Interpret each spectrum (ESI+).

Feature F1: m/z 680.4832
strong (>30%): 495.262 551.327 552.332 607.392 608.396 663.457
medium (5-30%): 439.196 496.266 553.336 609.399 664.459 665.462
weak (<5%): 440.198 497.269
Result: [M+NH4]+ of C42H63O4P, probably Tris(2,4-di-tert-butylphenyl)phosphate, CC(C)(C)c1ccc(OP(=O)(Oc2ccc(C(C)(C)C)cc2C(C)(C)C)Oc2ccc(C(C)(C)C)cc2C(C)(C)C)c(C(C)(C)C)c1. Class: Organic phosphoric acids and derivatives. RT 506 s.
Possible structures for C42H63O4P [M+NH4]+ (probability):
- Tris(2,4-di-tert-butylphenyl)phosphate, CC(C)(C)c1ccc(OP(=O)(Oc2ccc(C(C)(C)C)cc2C(C)(C)C)Oc2ccc(C(C)(C)C)cc2C(C)(C)C)c(C(C)(C)C)c1: 0.80
- something else: 0.20
Assigned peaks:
- 495.262 C30H40O4P+ (loss of C12H27N)
- 551.327 C34H48O4P+ (loss of C8H19N)
- 607.392 C38H56O4P+ (loss of C4H11N)
- 663.457 C42H64O4P+ (loss of NH3)

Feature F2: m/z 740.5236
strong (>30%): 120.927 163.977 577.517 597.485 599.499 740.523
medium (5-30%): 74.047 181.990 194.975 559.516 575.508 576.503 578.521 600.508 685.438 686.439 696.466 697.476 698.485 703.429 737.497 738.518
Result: Best ion formula, uncertain: C39H76NNaO8P+. Class: Glycerophospholipids. RT 532 s.
Assigned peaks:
- 575.508 C37H67O4+ (loss of C2H9NNaO4P)
- 599.499 C37H68NaO4+ (loss of C2H8NO4P)
- 697.476 C37H71NaO8P+ (loss of C2H5N)
- 740.523 C39H76NNaO8P+ precursor

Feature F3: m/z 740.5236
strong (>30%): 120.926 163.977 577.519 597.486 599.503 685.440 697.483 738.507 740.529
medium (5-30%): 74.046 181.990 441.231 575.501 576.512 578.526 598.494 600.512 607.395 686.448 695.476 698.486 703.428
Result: Tentatively the lipid PE 34:1 (C39H76NO8P, [M+Na]+). RT 534 s.
Assigned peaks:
- 599.503 C37H68NaO4+ (loss of C2H8NO4P)
- 697.483 C37H71NaO8P+ (loss of C2H5N)

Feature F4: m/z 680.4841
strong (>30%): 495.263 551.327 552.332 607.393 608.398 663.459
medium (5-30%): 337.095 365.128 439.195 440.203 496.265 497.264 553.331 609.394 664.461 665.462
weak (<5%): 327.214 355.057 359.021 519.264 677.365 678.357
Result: Likely Tris(2,4-di-tert-butylphenyl)phosphate, CC(C)(C)c1ccc(OP(=O)(Oc2ccc(C(C)(C)C)cc2C(C)(C)C)Oc2ccc(C(C)(C)C)cc2C(C)(C)C)c(C(C)(C)C)c1 or a close isomer (C42H63O4P, [M+NH4]+). Class: Organic phosphoric acids and derivatives. RT 536 s.
Possible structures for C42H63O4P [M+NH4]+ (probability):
- Tris(2,4-di-tert-butylphenyl)phosphate, CC(C)(C)c1ccc(OP(=O)(Oc2ccc(C(C)(C)C)cc2C(C)(C)C)Oc2ccc(C(C)(C)C)cc2C(C)(C)C)c(C(C)(C)C)c1: 0.41
- something else: 0.59
Assigned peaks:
- 365.128 C22H22O3P+
- 495.263 C30H40O4P+ (loss of C12H27N)
- 551.327 C34H48O4P+ (loss of C8H19N)
- 607.393 C38H56O4P+ (loss of C4H11N)
- 663.459 C42H64O4P+ (loss of NH3)

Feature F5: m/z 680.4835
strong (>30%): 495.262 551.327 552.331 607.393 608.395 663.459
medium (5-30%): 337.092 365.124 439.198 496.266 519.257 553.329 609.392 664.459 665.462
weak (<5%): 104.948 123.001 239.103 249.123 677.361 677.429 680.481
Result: Likely Tris(2,4-di-tert-butylphenyl)phosphate, CC(C)(C)c1ccc(OP(=O)(Oc2ccc(C(C)(C)C)cc2C(C)(C)C)Oc2ccc(C(C)(C)C)cc2C(C)(C)C)c(C(C)(C)C)c1 or a close isomer (C42H63O4P, [M+NH4]+). Class: Organic phosphoric acids and derivatives. RT 540 s.
Possible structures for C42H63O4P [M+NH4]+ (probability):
- Tris(2,4-di-tert-butylphenyl)phosphate, CC(C)(C)c1ccc(OP(=O)(Oc2ccc(C(C)(C)C)cc2C(C)(C)C)Oc2ccc(C(C)(C)C)cc2C(C)(C)C)c(C(C)(C)C)c1: 0.37
- something else: 0.63
Assigned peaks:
- 495.262 C30H40O4P+ (loss of C12H27N)
- 551.327 C34H48O4P+ (loss of C8H19N)
- 607.393 C38H56O4P+ (loss of C4H11N)
- 663.459 C42H64O4P+ (loss of NH3)
- 680.481 C42H67NO4P+ precursor

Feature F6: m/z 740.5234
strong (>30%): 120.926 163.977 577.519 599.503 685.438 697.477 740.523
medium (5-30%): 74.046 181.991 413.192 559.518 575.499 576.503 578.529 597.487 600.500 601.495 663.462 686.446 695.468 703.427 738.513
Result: Tentatively the lipid PE 34:1 (C39H76NO8P, [M+Na]+). RT 528 s.
Assigned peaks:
- 599.503 C37H68NaO4+ (loss of C2H8NO4P)
- 697.477 C37H71NaO8P+ (loss of C2H5N)
- 740.523 C39H76NNaO8P+ precursor

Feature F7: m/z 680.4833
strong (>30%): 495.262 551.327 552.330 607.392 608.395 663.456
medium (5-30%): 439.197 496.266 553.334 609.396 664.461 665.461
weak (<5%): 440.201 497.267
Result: Tentatively Tris(2,4-di-tert-butylphenyl)phosphate, CC(C)(C)c1ccc(OP(=O)(Oc2ccc(C(C)(C)C)cc2C(C)(C)C)Oc2ccc(C(C)(C)C)cc2C(C)(C)C)c(C(C)(C)C)c1 (C42H63O4P, [M+NH4]+). Class: Organic phosphoric acids and derivatives. RT 504 s.
Possible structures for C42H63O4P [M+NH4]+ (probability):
- Tris(2,4-di-tert-butylphenyl)phosphate, CC(C)(C)c1ccc(OP(=O)(Oc2ccc(C(C)(C)C)cc2C(C)(C)C)Oc2ccc(C(C)(C)C)cc2C(C)(C)C)c(C(C)(C)C)c1: 0.68
- tris(3,5-ditert-butylphenyl) phosphate, CC(C)(C)c1cc(OP(=O)(Oc2cc(C(C)(C)C)cc(C(C)(C)C)c2)Oc2cc(C(C)(C)C)cc(C(C)(C)C)c2)cc(C(C)(C)C)c1: 0.04
- something else: 0.28
Assigned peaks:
- 495.262 C30H40O4P+ (loss of C12H27N)
- 551.327 C34H48O4P+ (loss of C8H19N)
- 607.392 C38H56O4P+ (loss of C4H11N)
- 663.456 C42H64O4P+ (loss of NH3)

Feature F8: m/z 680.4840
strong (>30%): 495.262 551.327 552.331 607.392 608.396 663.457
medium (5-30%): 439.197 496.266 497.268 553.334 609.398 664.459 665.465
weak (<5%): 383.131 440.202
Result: [M+NH4]+ of C42H63O4P, probably Tris(2,4-di-tert-butylphenyl)phosphate, CC(C)(C)c1ccc(OP(=O)(Oc2ccc(C(C)(C)C)cc2C(C)(C)C)Oc2ccc(C(C)(C)C)cc2C(C)(C)C)c(C(C)(C)C)c1. Class: Organic phosphoric acids and derivatives. RT 502 s.
Possible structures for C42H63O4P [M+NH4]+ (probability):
- Tris(2,4-di-tert-butylphenyl)phosphate, CC(C)(C)c1ccc(OP(=O)(Oc2ccc(C(C)(C)C)cc2C(C)(C)C)Oc2ccc(C(C)(C)C)cc2C(C)(C)C)c(C(C)(C)C)c1: 0.80
- something else: 0.20
Assigned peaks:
- 495.262 C30H40O4P+ (loss of C12H27N)
- 551.327 C34H48O4P+ (loss of C8H19N)
- 607.392 C38H56O4P+ (loss of C4H11N)
- 663.457 C42H64O4P+ (loss of NH3)

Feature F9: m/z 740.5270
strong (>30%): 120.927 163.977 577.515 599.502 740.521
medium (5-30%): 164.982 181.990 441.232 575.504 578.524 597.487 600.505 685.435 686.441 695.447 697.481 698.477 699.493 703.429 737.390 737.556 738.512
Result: Best ion formula, uncertain: C39H76NNaO8P+. RT 531 s.

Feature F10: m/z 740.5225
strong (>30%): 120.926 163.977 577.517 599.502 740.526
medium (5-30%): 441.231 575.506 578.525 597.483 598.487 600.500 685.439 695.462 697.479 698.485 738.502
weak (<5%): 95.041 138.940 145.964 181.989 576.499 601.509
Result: Best ion formula, uncertain: C39H76NNaO8P+. RT 491 s.
Assigned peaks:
- 145.964 C3HNO4P+
- 575.506 C37H67O4+ (loss of C2H9NNaO4P)
- 599.502 C37H68NaO4+ (loss of C2H8NO4P)
- 695.462 C37H69NaO8P+ (loss of C2H7N)
- 697.479 C37H71NaO8P+ (loss of C2H5N)
- 740.526 C39H76NNaO8P+ precursor

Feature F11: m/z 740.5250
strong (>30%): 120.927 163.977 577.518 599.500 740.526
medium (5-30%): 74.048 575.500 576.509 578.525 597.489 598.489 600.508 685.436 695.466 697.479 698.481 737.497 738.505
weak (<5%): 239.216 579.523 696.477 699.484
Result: Tentatively the lipid PE 34:1 (C39H76NO8P, [M+Na]+). RT 489 s.
Assigned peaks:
- 599.500 C37H68NaO4+ (loss of C2H8NO4P)
- 695.466 C37H69NaO8P+ (loss of C2H7N)
- 697.479 C37H71NaO8P+ (loss of C2H5N)
- 740.526 C39H76NNaO8P+ precursor

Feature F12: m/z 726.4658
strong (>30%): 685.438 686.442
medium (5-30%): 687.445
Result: Formula candidates: C35H68NO14+, score 0.09. RT 514 s.

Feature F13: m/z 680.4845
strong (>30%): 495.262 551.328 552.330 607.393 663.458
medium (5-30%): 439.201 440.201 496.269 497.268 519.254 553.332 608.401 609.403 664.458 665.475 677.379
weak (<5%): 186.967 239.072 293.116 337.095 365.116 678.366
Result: Likely Tris(2,4-di-tert-butylphenyl)phosphate, CC(C)(C)c1ccc(OP(=O)(Oc2ccc(C(C)(C)C)cc2C(C)(C)C)Oc2ccc(C(C)(C)C)cc2C(C)(C)C)c(C(C)(C)C)c1 or a close isomer (C42H63O4P, [M+NH4]+). Class: Organic phosphoric acids and derivatives. RT 542 s.
Possible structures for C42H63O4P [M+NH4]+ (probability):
- Tris(2,4-di-tert-butylphenyl)phosphate, CC(C)(C)c1ccc(OP(=O)(Oc2ccc(C(C)(C)C)cc2C(C)(C)C)Oc2ccc(C(C)(C)C)cc2C(C)(C)C)c(C(C)(C)C)c1: 0.37
- something else: 0.63
Assigned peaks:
- 439.201 C26H32O4P+
- 495.262 C30H40O4P+ (loss of C12H27N)
- 551.328 C34H48O4P+ (loss of C8H19N)
- 607.393 C38H56O4P+ (loss of C4H11N)
- 663.458 C42H64O4P+ (loss of NH3)

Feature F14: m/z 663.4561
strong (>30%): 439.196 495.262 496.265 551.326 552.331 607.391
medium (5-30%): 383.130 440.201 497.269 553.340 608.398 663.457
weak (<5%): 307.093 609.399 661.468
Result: [M+H]+ of C42H63O4P, probably Tris(2,4-di-tert-butylphenyl)phosphate, CC(C)(C)c1ccc(OP(=O)(Oc2ccc(C(C)(C)C)cc2C(C)(C)C)Oc2ccc(C(C)(C)C)cc2C(C)(C)C)c(C(C)(C)C)c1. Class: Organic phosphoric acids and derivatives. RT 502 s.
Possible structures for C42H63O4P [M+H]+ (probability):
- Tris(2,4-di-tert-butylphenyl)phosphate, CC(C)(C)c1ccc(OP(=O)(Oc2ccc(C(C)(C)C)cc2C(C)(C)C)Oc2ccc(C(C)(C)C)cc2C(C)(C)C)c(C(C)(C)C)c1: 0.84
- something else: 0.16
Assigned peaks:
- 495.262 C30H40O4P+ (loss of C12H24)
- 551.326 C34H48O4P+ (loss of C8H16)
- 553.340 C34H50O4P+ (loss of C8H14)
- 607.391 C38H56O4P+ (loss of C4H8)
- 663.457 C42H64O4P+ precursor

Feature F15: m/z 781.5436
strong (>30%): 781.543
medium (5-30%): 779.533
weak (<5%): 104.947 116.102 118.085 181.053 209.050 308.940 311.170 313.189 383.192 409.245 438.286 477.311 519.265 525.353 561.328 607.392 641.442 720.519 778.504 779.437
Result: Best ion formula, uncertain: C41H79N2NaO8P+. This ion alone may not settle the call. RT 490 s.

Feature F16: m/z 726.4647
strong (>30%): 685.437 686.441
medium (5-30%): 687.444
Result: Formula candidates: C35H68NO14+, score 0.09. RT 510 s.

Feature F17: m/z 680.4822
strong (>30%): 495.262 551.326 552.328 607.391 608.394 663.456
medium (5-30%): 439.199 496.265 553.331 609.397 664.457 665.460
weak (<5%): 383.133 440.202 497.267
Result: Best ion formula, uncertain: C42H67NO4P+. Class: Organic phosphoric acids and derivatives. RT 498 s.
Assigned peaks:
- 495.262 C30H40O4P+ (loss of C12H27N)
- 551.326 C34H48O4P+ (loss of C8H19N)
- 607.391 C38H56O4P+ (loss of C4H11N)
- 663.456 C42H64O4P+ (loss of NH3)

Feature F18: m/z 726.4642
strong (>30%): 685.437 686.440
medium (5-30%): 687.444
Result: Formula candidates: C35H68NO14+, score 0.09. RT 512 s.

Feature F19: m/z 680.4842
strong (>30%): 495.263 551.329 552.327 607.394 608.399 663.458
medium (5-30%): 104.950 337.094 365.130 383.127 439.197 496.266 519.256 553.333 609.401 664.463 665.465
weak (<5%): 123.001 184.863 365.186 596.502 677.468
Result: Best ion formula, uncertain: C42H67NO4P+. Class: Organic phosphoric acids and derivatives. RT 490 s.
Assigned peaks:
- 495.263 C30H40O4P+ (loss of C12H27N)
- 551.329 C34H48O4P+ (loss of C8H19N)
- 552.327 C33H47NO4P+ (loss of C9H20)
- 607.394 C38H56O4P+ (loss of C4H11N)
- 663.458 C42H64O4P+ (loss of NH3)

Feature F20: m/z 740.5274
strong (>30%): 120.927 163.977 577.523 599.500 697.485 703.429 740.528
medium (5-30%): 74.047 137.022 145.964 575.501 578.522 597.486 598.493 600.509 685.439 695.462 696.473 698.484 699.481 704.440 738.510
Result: Tentatively the lipid PE 34:1 (C39H76NO8P, [M+Na]+). RT 527 s.
Assigned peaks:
- 137.022 C5H6NaO3+
- 145.964 C3HNO4P+
- 577.523 C37H69O4+ (loss of C2H7NNaO4P)
- 599.500 C37H68NaO4+ (loss of C2H8NO4P)
- 695.462 C37H69NaO8P+ (loss of C2H7N)
- 740.528 C39H76NNaO8P+ precursor

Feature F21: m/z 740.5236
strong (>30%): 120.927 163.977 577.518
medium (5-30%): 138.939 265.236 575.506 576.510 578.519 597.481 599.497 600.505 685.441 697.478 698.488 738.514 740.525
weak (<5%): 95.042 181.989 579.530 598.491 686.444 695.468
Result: Tentatively the lipid PE 34:1 (C39H76NO8P, [M+Na]+). RT 494 s.
Assigned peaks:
- 575.506 C37H67O4+ (loss of C2H9NNaO4P)
- 600.505 C33H72NNaO4P+ (loss of C6H4O4)
- 695.468 C37H69NaO8P+ (loss of C2H7N)
- 697.478 C37H71NaO8P+ (loss of C2H5N)
- 740.525 C39H76NNaO8P+ precursor

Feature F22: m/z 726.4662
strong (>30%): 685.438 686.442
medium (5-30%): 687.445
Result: Formula candidates: C35H68NO14+, score 0.09. RT 516 s.

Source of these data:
Organism or sample type: Photobacterium galatheae
Acquired on: impact HD
Preparation in this study: Culture extracts by C18 SPE, resuspended in 80% methanol with amitriptyline standard; UltiMate 3000 UPLC, Kinetex C18 column (50x2.1 mm), Maxis Q-TOF, ESI positive, 5-100% acetonitrile gradient.
Setting: growth temperature 30 C
Extract: water
Medium: DSMZ medium 535
Strain: DSM 100496
Study: Untargeted LC-MS/MS bacterial exometabolome
Repository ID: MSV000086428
